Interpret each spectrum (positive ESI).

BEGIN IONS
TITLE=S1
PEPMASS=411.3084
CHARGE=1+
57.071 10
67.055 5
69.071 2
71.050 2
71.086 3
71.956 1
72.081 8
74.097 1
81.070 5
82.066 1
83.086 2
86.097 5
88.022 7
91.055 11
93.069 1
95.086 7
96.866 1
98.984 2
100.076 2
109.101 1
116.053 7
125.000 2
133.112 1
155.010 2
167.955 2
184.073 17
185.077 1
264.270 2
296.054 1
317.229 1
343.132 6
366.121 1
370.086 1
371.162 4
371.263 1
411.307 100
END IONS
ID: Low-mass fragments fit 109.101 C8H13+, 100.076 C5H10NO+, 95.086 C7H11+, 93.069 C7H9+, 91.055 C7H7+, 86.097 C5H12N+, 83.086 C6H11+, 82.066 C5H8N+, 81.070 C6H9+, 74.097 C4H12N+, 72.081 C4H10N+, 71.086 C5H11+, 71.050 C4H7O+, 69.071 C5H9+, 67.055 C5H7+, 57.071 C4H9+. No confident formula. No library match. tR 3.4 min.

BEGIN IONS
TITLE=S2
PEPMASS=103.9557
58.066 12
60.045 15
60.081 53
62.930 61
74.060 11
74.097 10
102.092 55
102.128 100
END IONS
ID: No confident formula. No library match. tR 3.4 min.

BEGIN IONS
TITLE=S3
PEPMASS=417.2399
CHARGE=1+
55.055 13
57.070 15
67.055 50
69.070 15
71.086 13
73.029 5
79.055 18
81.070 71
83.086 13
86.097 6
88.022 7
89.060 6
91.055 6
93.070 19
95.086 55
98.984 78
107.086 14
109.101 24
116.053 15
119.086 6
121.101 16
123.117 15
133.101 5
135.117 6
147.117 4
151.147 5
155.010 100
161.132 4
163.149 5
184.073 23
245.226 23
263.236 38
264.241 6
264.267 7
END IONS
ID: Tentative composition C21H38O6P+. tR 3.4 min.
Peak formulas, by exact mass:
- 55.055 C4H7+
- 57.070 C4H9+
- 67.055 C5H7+
- 69.070 C5H9+
- 71.086 C5H11+
- 73.029 C3H5O2+
- 79.055 C6H7+
- 81.070 C6H9+
- 83.086 C6H11+
- 91.055 C7H7+
- 93.070 C7H9+
- 95.086 C7H11+
- 98.984 H4O4P+
- 107.086 C8H11+
- 109.101 C8H13+
- 119.086 C9H11+
- 121.101 C9H13+
- 123.117 C9H15+
- 133.101 C10H13+
- 135.117 C10H15+
- 147.117 C11H15+
- 155.010 C3H8O5P+
- 161.132 C12H17+
- 163.149 C12H19+
Structure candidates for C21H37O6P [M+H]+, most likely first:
- 0.43 CPA(18:2(9Z,12Z)/0:0), CCCCCC=CCC=CCCCCCCCC(=O)OCC1COP(=O)(O)O1
- 0.57 none of these

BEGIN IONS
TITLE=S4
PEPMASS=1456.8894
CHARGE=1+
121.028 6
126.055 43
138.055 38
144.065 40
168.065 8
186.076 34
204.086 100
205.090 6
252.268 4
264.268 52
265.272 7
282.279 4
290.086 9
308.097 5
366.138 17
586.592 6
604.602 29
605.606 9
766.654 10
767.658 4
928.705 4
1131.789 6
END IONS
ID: Tentatively CCCCCCCCCCCCCC=CC(O)C(COC1OC(CO)C(OC2OC(CO)C(OC3OC(CO)C(O)C(O)C3NC(C)=O)C(OC3(C(=O)O)CC(O)C(NC(=O)CO)C(C(O)C(O)CO)O3)C2O)C(O)C1O)NC(=O)CCCCCCCCCCCCCCCCCCCCC or a related isomer (C71H129N3O27, [M+H]+). Likely class: Sphingolipids. tR 3.4 min.
Peak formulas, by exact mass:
- 121.028 C7H5O2+
- 126.055 C6H8NO2+
- 138.055 C7H8NO2+
- 144.065 C6H10NO3+
- 168.065 C8H10NO3+
- 186.076 C8H12NO4+
- 204.086 C8H14NO5+
- 252.268 C17H34N+
- 282.279 C18H36NO+
- 290.086 C11H16NO8+
- 366.138 C24H18N2O2+•
- 1131.789 C60H111N2O17+
Structure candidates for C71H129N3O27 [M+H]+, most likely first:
- 0.44 CCCCCCCCCCCCCC=CC(O)C(COC1OC(CO)C(OC2OC(CO)C(OC3OC(CO)C(O)C(O)C3NC(C)=O)C(OC3(C(=O)O)CC(O)C(NC(=O)CO)C(C(O)C(O)CO)O3)C2O)C(O)C1O)NC(=O)CCCCCCCCCCCCCCCCCCCCC
- 0.56 none of these

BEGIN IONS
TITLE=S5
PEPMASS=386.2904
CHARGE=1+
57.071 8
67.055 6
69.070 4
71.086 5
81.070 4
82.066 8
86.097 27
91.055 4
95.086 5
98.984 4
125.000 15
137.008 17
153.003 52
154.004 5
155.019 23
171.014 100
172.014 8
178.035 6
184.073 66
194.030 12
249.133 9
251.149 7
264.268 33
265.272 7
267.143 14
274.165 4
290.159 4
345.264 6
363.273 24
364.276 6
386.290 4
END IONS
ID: Low-mass fragments fit 86.097 C5H12N+, 82.066 C5H8N+, 67.055 C5H7+, 57.071 C4H9+. No confident formula. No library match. tR 3.4 min.

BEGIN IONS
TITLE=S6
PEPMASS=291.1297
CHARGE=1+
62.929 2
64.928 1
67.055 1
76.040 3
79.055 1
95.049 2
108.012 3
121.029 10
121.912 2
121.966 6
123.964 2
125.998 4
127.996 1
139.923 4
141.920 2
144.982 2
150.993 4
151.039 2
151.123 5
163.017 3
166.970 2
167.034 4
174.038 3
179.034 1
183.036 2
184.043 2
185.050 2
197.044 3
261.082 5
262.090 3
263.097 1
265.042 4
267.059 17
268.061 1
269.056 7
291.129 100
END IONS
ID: Reads as calcium adduct ion (CaC10H25N3O2S+). tR 3.5 min.

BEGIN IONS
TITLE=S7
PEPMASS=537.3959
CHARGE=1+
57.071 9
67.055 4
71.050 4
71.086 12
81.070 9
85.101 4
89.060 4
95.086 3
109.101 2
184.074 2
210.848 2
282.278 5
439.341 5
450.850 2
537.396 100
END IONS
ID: Low-mass fragments fit 109.101 C8H13+, 95.086 C7H11+, 89.060 C4H9O2+, 85.101 C6H13+, 81.070 C6H9+, 71.086 C5H11+, 71.050 C4H7O+, 67.055 C5H7+. No confident formula. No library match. tR 3.6 min.

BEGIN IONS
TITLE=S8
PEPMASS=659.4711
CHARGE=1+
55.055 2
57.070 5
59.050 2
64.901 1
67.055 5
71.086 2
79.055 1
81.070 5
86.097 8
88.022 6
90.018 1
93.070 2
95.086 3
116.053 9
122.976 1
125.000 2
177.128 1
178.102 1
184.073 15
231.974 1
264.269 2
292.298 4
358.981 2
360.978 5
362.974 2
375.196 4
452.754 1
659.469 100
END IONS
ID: Low-mass fragments fit 95.086 C7H11+, 93.070 C7H9+, 86.097 C5H12N+, 81.070 C6H9+, 79.055 C6H7+, 71.086 C5H11+, 67.055 C5H7+, 59.050 C3H7O+, 57.070 C4H9+, 55.055 C4H7+. No confident formula. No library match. tR 3.4 min.

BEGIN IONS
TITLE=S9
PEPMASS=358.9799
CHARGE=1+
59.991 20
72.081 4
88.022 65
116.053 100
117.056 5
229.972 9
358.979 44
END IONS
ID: Reads as aluminium adduct ion (AlC15H8O7S+). tR 3.4 min.

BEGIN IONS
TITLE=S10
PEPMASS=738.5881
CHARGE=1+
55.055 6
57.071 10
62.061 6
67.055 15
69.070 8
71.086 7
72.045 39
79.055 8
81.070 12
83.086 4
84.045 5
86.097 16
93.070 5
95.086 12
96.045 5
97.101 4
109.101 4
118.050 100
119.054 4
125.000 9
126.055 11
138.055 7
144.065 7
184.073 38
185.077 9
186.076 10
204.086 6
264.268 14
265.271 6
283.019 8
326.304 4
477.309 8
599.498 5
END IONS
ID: Low-mass fragments fit 144.065 C6H10NO3+, 126.055 C6H8NO2+, 118.050 C4H8NO3+, 96.045 C5H6NO+, 95.086 C7H11+, 86.097 C5H12N+, 84.045 C4H6NO+, 81.070 C6H9+, 79.055 C6H7+, 72.045 C3H6NO+, 71.086 C5H11+, 69.070 C5H9+, 67.055 C5H7+, 62.061 C2H8NO+, 57.071 C4H9+, 55.055 C4H7+. No confident formula. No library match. tR 3.4 min.

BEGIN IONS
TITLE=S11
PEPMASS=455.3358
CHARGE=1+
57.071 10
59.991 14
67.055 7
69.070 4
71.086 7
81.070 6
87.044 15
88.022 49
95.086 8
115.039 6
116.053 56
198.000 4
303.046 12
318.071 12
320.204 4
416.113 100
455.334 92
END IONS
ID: Low-mass fragments fit 115.039 C5H7O3+, 95.086 C7H11+, 87.044 C4H7O2+, 81.070 C6H9+, 71.086 C5H11+, 67.055 C5H7+, 57.071 C4H9+. No confident formula. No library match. tR 3.3 min.

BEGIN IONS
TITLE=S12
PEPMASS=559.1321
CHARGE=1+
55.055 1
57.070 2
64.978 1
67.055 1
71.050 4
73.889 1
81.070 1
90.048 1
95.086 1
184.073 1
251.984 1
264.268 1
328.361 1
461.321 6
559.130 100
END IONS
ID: Low-mass fragments fit 95.086 C7H11+, 81.070 C6H9+, 71.050 C4H7O+, 67.055 C5H7+, 57.070 C4H9+, 55.055 C4H7+. No confident formula. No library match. tR 3.5 min.

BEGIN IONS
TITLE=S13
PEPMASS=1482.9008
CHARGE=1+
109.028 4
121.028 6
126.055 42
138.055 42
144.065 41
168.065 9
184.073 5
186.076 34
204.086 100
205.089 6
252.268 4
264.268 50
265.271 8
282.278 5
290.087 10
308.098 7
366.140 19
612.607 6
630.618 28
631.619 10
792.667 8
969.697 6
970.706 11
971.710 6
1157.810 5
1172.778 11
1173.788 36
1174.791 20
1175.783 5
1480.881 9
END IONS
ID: C73H132N3O27+; most likely C73H131N3O27 as [M+H]+. No structure assigned. tR 3.5 min.
Peak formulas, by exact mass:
- 109.028 C6H5O2+
- 121.028 C7H5O2+
- 126.055 C6H8NO2+
- 138.055 C7H8NO2+
- 144.065 C6H10NO3+
- 168.065 C8H10NO3+
- 186.076 C8H12NO4+
- 204.086 C8H14NO5+
- 290.087 C11H16NO8+
- 308.098 C11H18NO9+
- 366.140 C14H24NO10+
- 970.706 C50H100NO16+
- 1157.810 C62H113N2O17+
- 1175.783 C61H111N2O19+

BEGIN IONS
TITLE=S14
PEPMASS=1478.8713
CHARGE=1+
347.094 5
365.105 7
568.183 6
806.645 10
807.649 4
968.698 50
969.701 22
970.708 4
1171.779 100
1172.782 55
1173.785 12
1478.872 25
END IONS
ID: C71H129N3NaO27+; most likely C71H129N3O27 as [M+Na]+. No structure assigned. This ion alone may not settle the call. tR 3.6 min.
Peak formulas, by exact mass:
- 347.094 C9H19N2O12+
- 1478.872 precursor

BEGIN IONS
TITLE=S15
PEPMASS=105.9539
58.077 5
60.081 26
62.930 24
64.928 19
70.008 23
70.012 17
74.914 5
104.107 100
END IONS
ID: No confident formula. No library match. tR 3.4 min.

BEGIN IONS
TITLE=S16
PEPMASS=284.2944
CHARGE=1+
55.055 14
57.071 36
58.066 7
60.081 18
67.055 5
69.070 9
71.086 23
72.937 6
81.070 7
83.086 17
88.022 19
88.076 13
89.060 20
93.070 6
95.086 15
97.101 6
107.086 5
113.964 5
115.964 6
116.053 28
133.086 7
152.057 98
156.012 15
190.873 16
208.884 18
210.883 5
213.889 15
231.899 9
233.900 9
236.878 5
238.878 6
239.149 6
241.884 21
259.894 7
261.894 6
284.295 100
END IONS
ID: Tentative composition C18H38NO+. tR 3.4 min.

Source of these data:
Mass spectrometer: Q Exactive Plus
Study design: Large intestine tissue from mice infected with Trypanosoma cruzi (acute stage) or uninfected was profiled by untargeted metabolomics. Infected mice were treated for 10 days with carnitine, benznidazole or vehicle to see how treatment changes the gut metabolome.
Run details: method: C8 reverse phase, positive mode ddMS2, Q Exactive Plus; run type: blank
Title: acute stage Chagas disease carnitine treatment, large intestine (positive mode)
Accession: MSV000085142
